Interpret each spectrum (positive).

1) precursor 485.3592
{485.361, 59} [C26H49N2O6+ precursor]  {467.735, 8}  {302.202, 7}  {235.818, 7}  {213.927, 8}  {184.170, 51} [C11H22NO+]  {120.078, 7}  {106.041, 8}  {102.091, 100} [C5H12NO+]
Assignment: Tentatively CC1(C)CC(OC(=O)CCC(=O)OC2CC(C)(C)N(CCO)C(C)(C)C2)CC(C)(C)N1CCO (C26H48N2O6, [M+H]+). RT 39 s.
Possible structures for C26H48N2O6 [M+H]+ (probability): 0.68 CC1(C)CC(OC(=O)CCC(=O)OC2CC(C)(C)N(CCO)C(C)(C)C2)CC(C)(C)N1CCO; 0.04 CCON1C(C)(C)CC(OC(=O)CCC(=O)OC2CC(C)(C)N(OCC)C(C)(C)C2)CC1(C)C; 0.28 none of these

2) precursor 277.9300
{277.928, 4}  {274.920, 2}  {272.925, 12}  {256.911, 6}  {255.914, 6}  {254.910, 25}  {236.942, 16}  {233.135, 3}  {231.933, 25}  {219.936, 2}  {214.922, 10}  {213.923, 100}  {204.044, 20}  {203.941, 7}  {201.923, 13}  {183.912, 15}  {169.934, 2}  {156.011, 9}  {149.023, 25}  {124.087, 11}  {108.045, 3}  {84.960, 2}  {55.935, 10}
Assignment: Reads as inorganic or metal-containing ion. RT 77 s.

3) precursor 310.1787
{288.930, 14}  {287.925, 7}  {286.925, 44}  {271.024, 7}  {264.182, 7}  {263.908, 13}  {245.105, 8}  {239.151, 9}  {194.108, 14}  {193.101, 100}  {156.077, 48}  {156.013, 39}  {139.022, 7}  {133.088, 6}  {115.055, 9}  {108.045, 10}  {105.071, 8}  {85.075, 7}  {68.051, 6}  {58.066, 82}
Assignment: Formula: undetermined. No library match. RT 210 s.

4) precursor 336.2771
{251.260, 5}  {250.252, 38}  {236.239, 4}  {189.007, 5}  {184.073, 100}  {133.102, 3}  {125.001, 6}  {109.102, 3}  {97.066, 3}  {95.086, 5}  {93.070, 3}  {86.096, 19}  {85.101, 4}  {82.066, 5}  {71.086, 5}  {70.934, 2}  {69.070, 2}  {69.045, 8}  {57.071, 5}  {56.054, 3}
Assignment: Formula: undetermined. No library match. RT 306 s.

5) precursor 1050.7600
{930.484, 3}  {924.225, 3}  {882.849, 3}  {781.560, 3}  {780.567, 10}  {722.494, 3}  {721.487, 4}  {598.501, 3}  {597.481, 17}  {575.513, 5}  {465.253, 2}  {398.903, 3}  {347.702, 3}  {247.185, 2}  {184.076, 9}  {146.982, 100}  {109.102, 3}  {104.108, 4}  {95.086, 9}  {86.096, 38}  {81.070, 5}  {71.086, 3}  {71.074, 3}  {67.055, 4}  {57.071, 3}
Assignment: Ion formula probably C56H108NO16+. Another ion of the same compound would help confirm this. Much of the strong signal is not assigned to this ion. RT 312 s.

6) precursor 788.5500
{186.078, 7}  {185.077, 11}  {184.073, 100} [C5H15NO4P+]  {146.982, 6}  {125.000, 5} [C2H6O4P+]  {104.107, 2}  {86.096, 19} [C5H12N+]  {60.081, 3}
Assignment: Likely the lipid PS 36:2 (C42H78NO10P, [M+H]+). RT 317 s.

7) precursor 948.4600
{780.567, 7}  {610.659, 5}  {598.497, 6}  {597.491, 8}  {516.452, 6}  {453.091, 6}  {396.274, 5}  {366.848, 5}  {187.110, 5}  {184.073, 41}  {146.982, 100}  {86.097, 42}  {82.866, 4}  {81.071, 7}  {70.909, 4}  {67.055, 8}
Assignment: Formula: undetermined. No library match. RT 347 s.

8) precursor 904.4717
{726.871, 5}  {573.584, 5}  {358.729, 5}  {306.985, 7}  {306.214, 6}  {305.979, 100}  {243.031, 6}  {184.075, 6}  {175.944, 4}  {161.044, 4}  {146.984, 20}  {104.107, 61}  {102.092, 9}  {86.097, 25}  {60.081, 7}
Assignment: Formula: undetermined. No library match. RT 349 s.

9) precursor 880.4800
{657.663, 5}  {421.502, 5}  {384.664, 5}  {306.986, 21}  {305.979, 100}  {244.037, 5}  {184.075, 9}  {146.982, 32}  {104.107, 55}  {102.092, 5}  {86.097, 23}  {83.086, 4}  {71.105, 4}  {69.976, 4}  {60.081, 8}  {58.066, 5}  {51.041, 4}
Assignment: Formula: undetermined. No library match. RT 365 s.

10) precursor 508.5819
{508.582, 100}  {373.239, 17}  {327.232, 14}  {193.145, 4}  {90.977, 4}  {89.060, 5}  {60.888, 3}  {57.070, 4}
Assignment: Formula: undetermined. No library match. RT 372 s.

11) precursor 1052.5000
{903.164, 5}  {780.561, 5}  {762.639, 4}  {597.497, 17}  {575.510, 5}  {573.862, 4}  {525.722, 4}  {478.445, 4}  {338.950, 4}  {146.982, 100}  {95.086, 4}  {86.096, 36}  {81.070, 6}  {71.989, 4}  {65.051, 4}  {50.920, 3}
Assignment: Formula: undetermined. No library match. RT 400 s.

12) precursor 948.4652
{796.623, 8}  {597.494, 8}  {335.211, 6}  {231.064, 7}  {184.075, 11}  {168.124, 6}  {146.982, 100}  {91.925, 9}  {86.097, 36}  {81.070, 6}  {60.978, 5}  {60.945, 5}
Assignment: Formula: undetermined. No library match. RT 405 s.

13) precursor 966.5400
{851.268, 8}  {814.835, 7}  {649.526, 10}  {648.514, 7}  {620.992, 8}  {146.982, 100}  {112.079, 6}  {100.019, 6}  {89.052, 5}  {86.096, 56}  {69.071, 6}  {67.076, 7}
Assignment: Formula: undetermined. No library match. RT 405 s.

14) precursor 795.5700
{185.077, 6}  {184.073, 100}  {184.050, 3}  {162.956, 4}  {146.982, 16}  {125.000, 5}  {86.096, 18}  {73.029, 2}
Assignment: Ion formula probably C45H81NO8P+. RT 432 s.

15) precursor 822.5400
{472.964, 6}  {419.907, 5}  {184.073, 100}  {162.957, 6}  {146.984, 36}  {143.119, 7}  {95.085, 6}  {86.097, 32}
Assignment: Formula: undetermined. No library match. RT 446 s.

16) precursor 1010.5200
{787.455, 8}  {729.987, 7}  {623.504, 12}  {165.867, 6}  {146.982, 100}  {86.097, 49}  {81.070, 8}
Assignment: Formula: undetermined. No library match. RT 455 s.

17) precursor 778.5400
{721.477, 9} [C41H70O8P+ (C3H7N lost)]  {597.484, 21}  {575.503, 6} [C37H67O4+]  {465.237, 2}  {184.073, 41} [C5H15NO4P+]  {146.982, 100}  {125.000, 3}  {123.117, 3}  {109.101, 5} [C8H13+]  {97.101, 2}  {95.085, 10} [C7H11+]  {93.070, 2}  {86.096, 49} [C5H12N+]  {85.101, 3}  {83.086, 3}  {81.070, 10} [C6H9+]  {71.086, 5} [C5H11+]  {71.073, 3}  {69.070, 3}  {67.054, 6} [C5H7+]  {57.070, 5} [C4H9+]
Assignment: Ion formula probably C44H77NO8P+. Another ion of the same compound would help confirm this. RT 462 s.

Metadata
MS platform: Q Exactive
Study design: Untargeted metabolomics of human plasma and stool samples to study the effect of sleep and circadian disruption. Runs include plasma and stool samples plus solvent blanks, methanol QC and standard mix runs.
This injection: method: C18 RP-UHPLC, positive mode, Q Exactive; run type: blank
Project: ONR HumanStudy
Repository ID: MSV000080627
